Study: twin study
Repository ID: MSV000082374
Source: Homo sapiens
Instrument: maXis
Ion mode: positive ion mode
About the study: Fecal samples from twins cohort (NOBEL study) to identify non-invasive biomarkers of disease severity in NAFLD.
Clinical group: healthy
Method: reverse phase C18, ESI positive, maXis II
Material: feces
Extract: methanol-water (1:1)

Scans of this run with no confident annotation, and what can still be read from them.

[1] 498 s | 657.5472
1. 109.098|6
2. 121.102|6 = C9H13+
3. 147.115|7
4. 161.131|4
5. 163.149|3
6. 177.165|3
7. 195.141|4
8. 215.187|5
9. 265.253|10 = C18H33O+
10. 283.263|19 = C18H35O2+
11. 284.267|4
12. 339.270|6
13. 357.280|100 = C24H37O2+
14. 358.286|19
15. 359.292|3
16. 638.547|5
17. 639.543|3
18. 642.578|4
19. 654.531|3
20. 655.491|7
Assignment: Likely formula C42H72O5 ([M+H]+, ion C42H73O5+). A better scan would help confirm this. Confidence 0.76.
Candidates for C42H72O5 [M+H]+, with the chance of each: CCCCCCCCC=CCCCCCCCC(=O)OC1CCC2(C)C(C1)CC(O)C1C2CCC2(C)C(C(C)CCC(=O)O)CCC12 (in silico) 0.10 | CCCCCCCCC=CCCCCCCCC(=O)OC1CC2CC(O)CCC2(C)C2CCC3(C)C(C(C)CCC(=O)O)CCC3C12 0.03 | CCCCCCCCC=CCCCCCCCC(=O)OC1CCC2(C)C(CCC3C2CC(O)C2(C)C(C(C)CCC(=O)O)CCC32)C1 0.03 | other 0.84

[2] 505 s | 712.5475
1. 158.078|3
2. 161.128|4
3. 187.147|4
4. 201.167|4
5. 215.179|4 = C16H23+
6. 306.203|3
7. 321.254|5
8. 339.267|11 = C24H35O+
9. 340.270|4
10. 414.300|100 = C26H40NO3+
11. 415.301|27
12. 416.297|4
13. 432.308|4
14. 518.494|5 = C34H64NO2+ (C10H10O4 lost)
15. 536.509|4
16. 710.584|3
Assignment: [M+H]+ of C44H73NO6; a weak lead is CCCCCC=CCC=CCCCCCCCC(=O)OC1CCC2(C)C(CCC3C2CC(O)C2(C)C(C(C)CCC(=O)NCC(=O)O)CCC32)C1 or something close to it. Class: Steroids and steroid derivatives. A better scan would help confirm this. Confidence 0.51.
Candidates for C44H73NO6 [M+H]+, with the chance of each: CCCCCC=CCC=CCCCCCCCC(=O)OC1CCC2(C)C(CCC3C2CC(O)C2(C)C(C(C)CCC(=O)NCC(=O)O)CCC32)C1 0.35 | CCCCCC=CCC=CCCCCCCCC(=O)OC1CCC2(C)C(C1)CC(O)C1C2CCC2(C)C(C(C)CCC(=O)NCC(=O)O)CCC12 (in silico) 0.03 | other 0.62

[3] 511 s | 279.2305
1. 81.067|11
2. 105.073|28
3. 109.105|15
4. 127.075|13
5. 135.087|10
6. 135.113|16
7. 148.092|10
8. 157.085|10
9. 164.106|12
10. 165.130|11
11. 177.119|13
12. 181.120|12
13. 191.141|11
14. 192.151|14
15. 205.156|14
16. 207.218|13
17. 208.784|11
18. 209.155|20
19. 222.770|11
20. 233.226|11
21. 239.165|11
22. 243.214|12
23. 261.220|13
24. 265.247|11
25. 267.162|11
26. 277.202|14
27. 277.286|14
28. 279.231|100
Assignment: Ion formula probably C18H31O2+.

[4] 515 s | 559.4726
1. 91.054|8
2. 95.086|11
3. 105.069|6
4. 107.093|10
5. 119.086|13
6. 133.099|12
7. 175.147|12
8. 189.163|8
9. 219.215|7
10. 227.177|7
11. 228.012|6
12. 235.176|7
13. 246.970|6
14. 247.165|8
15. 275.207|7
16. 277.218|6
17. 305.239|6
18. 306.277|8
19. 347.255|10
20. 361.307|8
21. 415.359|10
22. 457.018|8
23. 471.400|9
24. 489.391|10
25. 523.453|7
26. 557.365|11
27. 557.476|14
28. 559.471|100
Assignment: Ion formula probably C36H63O4+. A better scan would help confirm this.

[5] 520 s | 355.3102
1. 90.047|5
2. 120.082|6
3. 123.084|5
4. 131.050|4
5. 146.094|4
6. 170.096|6 = C12H12N+ (C12H27N lost)
7. 171.078|7
8. 172.091|6
9. 173.110|8
10. 184.099|4
11. 185.111|6
12. 186.113|31
13. 187.122|87 = C12H15N2+ (C12H24 lost)
14. 188.127|15
15. 197.106|4
16. 199.122|28 = C13H15N2+ (C11H24 lost)
17. 213.115|5
18. 213.140|5
19. 223.054|8
20. 273.131|6
21. 283.225|5
22. 293.056|5
23. 297.178|4
24. 340.298|3
25. 353.330|4
26. 355.312|100 = C24H39N2+ precursor
Assignment: Ion formula probably C24H39N2+. A better scan would help confirm this. Confidence 0.78.

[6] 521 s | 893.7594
1. 85.102|6
2. 149.094|5
3. 163.109|4
4. 165.090|25 = C10H13O2+
5. 166.097|6
6. 177.087|6
7. 177.121|4
8. 203.105|4
9. 258.148|4
10. 336.170|3
11. 429.370|100 = C29H49O2+
12. 430.376|38
13. 431.375|4
Assignment: Ion formula probably C58H101O6+. A better scan would help confirm this. Confidence 0.71.

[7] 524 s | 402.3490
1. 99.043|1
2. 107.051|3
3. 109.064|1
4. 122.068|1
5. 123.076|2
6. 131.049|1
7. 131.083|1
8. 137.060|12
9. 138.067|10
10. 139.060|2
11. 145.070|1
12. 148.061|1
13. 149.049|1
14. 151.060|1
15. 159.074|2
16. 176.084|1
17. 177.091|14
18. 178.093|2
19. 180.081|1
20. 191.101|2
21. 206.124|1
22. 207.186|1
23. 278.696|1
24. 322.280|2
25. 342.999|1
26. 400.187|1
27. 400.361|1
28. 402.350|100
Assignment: Ranked ion formulas (unconfirmed): C23H49NO2P+, score 0.13. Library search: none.

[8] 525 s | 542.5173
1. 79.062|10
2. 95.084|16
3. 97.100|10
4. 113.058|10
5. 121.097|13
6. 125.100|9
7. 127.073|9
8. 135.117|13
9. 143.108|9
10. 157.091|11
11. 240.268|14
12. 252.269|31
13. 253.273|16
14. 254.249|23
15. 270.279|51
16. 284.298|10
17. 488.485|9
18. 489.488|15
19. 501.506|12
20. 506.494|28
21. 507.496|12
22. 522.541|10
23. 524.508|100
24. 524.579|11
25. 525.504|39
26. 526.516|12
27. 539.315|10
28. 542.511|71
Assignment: Neutral losses: H2O to 524.508, 2 H2O to 506.494. Low-mass fragments fit 135.117 C10H15+, 97.100 C7H13+. Formula: undetermined. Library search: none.

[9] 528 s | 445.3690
1. 95.085|16 = C7H11+
2. 109.102|17 = C8H13+
3. 111.115|9
4. 121.104|17
5. 123.120|10
6. 125.133|10 = C9H17+
7. 135.117|9 = C10H15+
8. 137.131|9 = C10H17+
9. 139.076|100 = C8H11O2+
10. 149.134|16
11. 165.053|14 = C9H9O3+
12. 165.089|10
13. 177.089|12
14. 189.089|9
15. 191.106|11 = C12H15O2+
16. 191.179|12 = C14H23+
17. 193.083|31
18. 221.125|12
19. 231.139|13
20. 289.288|33 = C21H37+ (C8H12O3 lost)
21. 307.297|43
22. 308.303|17
23. 417.333|9 = C27H45O3+ (C2H4 lost)
24. 417.374|22 = C28H49O2+ (CO lost)
25. 427.356|12 = C29H47O2+ (H2O lost)
26. 428.365|43 = C29H48O2+•
27. 429.373|17
28. 445.364|55 = C29H49O3+ precursor
Assignment: Likely formula C29H48O3 ([M+H]+, ion C29H49O3+). Confidence 0.72.

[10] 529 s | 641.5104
1. 79.052|24
2. 81.071|13
3. 97.101|10 = C7H13+
4. 102.035|9 = C7H4N+
5. 106.050|59 = C3H8NO3+
6. 108.089|10
7. 109.101|9 = C8H13+
8. 121.099|11
9. 145.059|29
10. 163.064|11
11. 237.183|10
12. 237.220|82 = C16H29O+
13. 266.248|51 = C17H32NO+
14. 266.296|10
15. 294.241|100 = C18H32NO2+
16. 295.242|46
17. 312.252|79 = C18H34NO3+
18. 313.248|12 = C17H33N2O3+
19. 326.266|12 = C19H36NO3+
20. 330.269|37
21. 331.273|13
22. 381.277|56
23. 382.277|44 = C18H40NO7+
24. 399.286|54 = C21H39N2O5+
25. 417.299|9
26. 623.498|17 = C36H67N2O6+ (H2O lost)
27. 623.533|18
28. 624.500|16
Assignment: [M+H]+ of C36H68N2O7; a weak lead is NAGlySer 15:0/16:0, CCCCCCCCCCCCCCC(=O)OC(CCCCCCCC)CCCCCCC(=O)NCC(=O)NC(CO)C(=O)O or something close to it. Class: Carboxylic acids and derivatives. A better scan would help confirm this. Confidence 0.51.
Candidates for C36H68N2O7 [M+H]+, with the chance of each: NAGlySer 15:0/16:0, CCCCCCCCCCCCCCC(=O)OC(CCCCCCCC)CCCCCCC(=O)NCC(=O)NC(CO)C(=O)O 0.51 | CC(C)CCCCCCCCCCCC(=O)OC(CCCCCCCCCCC(C)C)CC(=O)NCC(=O)NC(CO)C(=O)O 0.16 | CCCCCCCCCCCCCC(=O)OC(CCCCCCCC)CCCCCCCC(=O)NCC(=O)NC(CO)C(=O)O 0.09 | Topostin D (D640), CCCCCCCCCCCCCC(CC(=O)NCC(=O)NC(CO)C(=O)O)OC(=O)CCCCCCCCCCCC(C)C 0.06 | other 0.18

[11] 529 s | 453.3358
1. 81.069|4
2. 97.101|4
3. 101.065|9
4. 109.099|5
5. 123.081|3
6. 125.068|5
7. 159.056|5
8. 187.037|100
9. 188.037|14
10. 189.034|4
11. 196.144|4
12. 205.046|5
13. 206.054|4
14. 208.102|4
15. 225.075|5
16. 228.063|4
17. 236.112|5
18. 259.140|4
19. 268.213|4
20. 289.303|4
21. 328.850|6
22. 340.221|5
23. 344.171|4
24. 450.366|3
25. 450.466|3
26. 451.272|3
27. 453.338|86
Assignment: Ion formula probably C30H45O3+.

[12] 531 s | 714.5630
1. 76.035|5
2. 79.054|8 = C6H7+
3. 94.077|5
4. 95.086|5 = C7H11+
5. 119.085|7 = C9H11+
6. 123.120|6
7. 145.101|7 = C11H13+
8. 147.119|6
9. 149.134|5
10. 153.103|5
11. 158.079|11
12. 159.113|7
13. 163.147|5 = C12H19+
14. 189.127|5 = C13H17O+
15. 201.165|9
16. 215.179|10 = C16H23+
17. 239.120|7
18. 292.186|5
19. 297.221|7 = C21H29O+
20. 339.277|14
21. 355.257|24
22. 356.264|18
23. 373.271|14 = C24H37O3+
24. 414.297|100
25. 415.308|26 = C26H41NO3+•
26. 589.272|5
27. 711.583|9
28. 714.556|6
Assignment: Ion formula probably C44H76NO6+. Confidence 0.53.

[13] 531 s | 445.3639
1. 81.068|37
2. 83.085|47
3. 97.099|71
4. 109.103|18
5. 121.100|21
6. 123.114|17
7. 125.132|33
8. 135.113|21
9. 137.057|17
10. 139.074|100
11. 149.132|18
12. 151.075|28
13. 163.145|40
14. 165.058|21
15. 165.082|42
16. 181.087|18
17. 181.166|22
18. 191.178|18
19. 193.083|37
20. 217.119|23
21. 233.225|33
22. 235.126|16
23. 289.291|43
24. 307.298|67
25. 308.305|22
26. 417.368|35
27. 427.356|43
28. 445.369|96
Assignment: Ion formula probably C29H49O3+. A better scan would help confirm this.

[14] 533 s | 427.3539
1. 83.085|4 = C6H11+
2. 163.108|4
3. 165.090|100 = C10H13O2+
4. 166.093|16
5. 177.088|3
6. 191.107|3
7. 205.123|12 = C13H17O2+
8. 219.136|4
9. 427.353|41 = C29H47O2+ precursor
Assignment: Likely formula C29H46O2 ([M+H]+, ion C29H47O2+). Class: Prenol lipids. Confidence 0.72.
Candidates for C29H46O2 [M+H]+, with the chance of each: CC(C)=CCCC(C)=CCCC(C)CCCC1(C)CCc2c(C)c(O)c(C)c(C)c2O1 0.30 | CC(C)=CCCC(C)=CCCC(C)=CCCC(C)CCc1c(C)c(O)c(C)c(C)c1O 0.08 | other 0.62

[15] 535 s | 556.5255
1. 161.130|3
2. 252.266|11
3. 268.266|3
4. 270.278|19 = C17H36NO+
5. 286.273|3
6. 288.284|4
7. 520.507|15 = C34H66NO2+ (2 H2O lost)
8. 538.518|100 = C34H68NO3+ (H2O lost)
9. 539.520|34
10. 540.525|6
11. 556.530|46 = C34H70NO4+ precursor
Assignment: Likely formula C34H69NO4 ([M+H]+, ion C34H70NO4+). A better scan would help confirm this. Confidence 0.89.
